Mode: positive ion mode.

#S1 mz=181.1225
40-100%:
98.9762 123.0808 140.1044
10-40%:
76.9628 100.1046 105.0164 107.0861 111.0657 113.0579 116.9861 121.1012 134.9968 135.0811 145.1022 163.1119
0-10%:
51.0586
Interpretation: Likely formula C11H16O2 ([M+H]+, ion C11H17O2+). Much of the strong signal is not assigned to this ion. The spectrum may be mixed. It comes off at 298 s. Collision energy 30.

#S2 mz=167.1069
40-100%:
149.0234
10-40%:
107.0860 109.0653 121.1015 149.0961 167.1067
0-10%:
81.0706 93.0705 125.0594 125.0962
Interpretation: Composition C10H15O2+; not identified further. The spectrum may be mixed. It comes off at 298 s. Collision energy 30.

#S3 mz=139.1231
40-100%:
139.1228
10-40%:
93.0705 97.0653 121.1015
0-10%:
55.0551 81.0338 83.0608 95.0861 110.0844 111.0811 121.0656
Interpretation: Likely formula C8H14N2 ([M+H]+, ion C8H15N2+). The spectrum may be mixed. It comes off at 298 s. Collision energy 30.

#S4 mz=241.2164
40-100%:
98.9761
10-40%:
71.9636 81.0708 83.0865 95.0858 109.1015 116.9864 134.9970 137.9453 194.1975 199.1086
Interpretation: Composition C15H29O2+; not identified further. This scan alone may not settle the call. Much of the strong signal is not assigned to this ion. The spectrum may be mixed. It comes off at 300 s. Collision energy 30.

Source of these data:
Organism: Homo sapiens
Instrument: Thermo Q Exactive Orbitrap
Sample: strain: A375; material: melanoma cells; method: positive ion mode, C18 reversed phase; extract: methanol; chromatography: Reversed phase; Phenomenex Kinetex C18 (30 x 2.1mm,1.7 um)
Project: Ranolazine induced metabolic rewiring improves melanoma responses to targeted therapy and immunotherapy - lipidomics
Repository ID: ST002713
